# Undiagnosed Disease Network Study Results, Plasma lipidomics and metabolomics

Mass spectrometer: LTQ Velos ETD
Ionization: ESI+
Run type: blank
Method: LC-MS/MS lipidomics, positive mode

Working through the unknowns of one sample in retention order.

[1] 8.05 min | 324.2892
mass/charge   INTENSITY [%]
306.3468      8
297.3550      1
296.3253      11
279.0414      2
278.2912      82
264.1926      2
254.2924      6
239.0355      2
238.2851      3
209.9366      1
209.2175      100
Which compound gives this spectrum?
Ion formula C20H38NO2+; adduct and structure open. A better scan would help confirm this. Much of the strong signal is not assigned to this ion.

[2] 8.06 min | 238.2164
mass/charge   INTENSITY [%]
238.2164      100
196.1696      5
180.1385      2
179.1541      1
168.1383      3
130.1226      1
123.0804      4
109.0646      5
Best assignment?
C15H28NO+; most likely C15H27NO as [M+H]+. No structure assigned. (p = 0.87).
Peak formulas, by exact mass: 109.0646 C7H9O+ loss of C8H19N; 123.0804 C8H11O+ loss of C7H17N; 130.1226 C7H16NO+ loss of C8H12; 168.1383 C10H18NO+ loss of C5H10; 180.1385 C11H18NO+ loss of C4H10; 196.1696 C12H22NO+ loss of C3H6; 238.2164 C15H28NO+ (precursor)

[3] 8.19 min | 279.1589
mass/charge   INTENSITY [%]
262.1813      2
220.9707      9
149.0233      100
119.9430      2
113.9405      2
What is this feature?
C16H23O4+; most likely C16H22O4 as [M+H]+. No structure assigned. Likely class: Benzene and substituted derivatives. (p = 0.83).
Structure candidates for C16H22O4 [M+H]+, most likely first: Octyl hydrogen phthalate, CCCCCCCCOC(=O)c1ccccc1C(=O)O 0.28; Diisobutyl phthalate, CC(C)COC(=O)c1ccccc1C(=O)OCC(C)C 0.06; Dibutyl phthalate, CCCCOC(=O)c1ccccc1C(=O)OCCCC 0.05; none of these 0.61
Peak formulas, by exact mass: 149.0233 C8H5O3+ loss of C8H18O
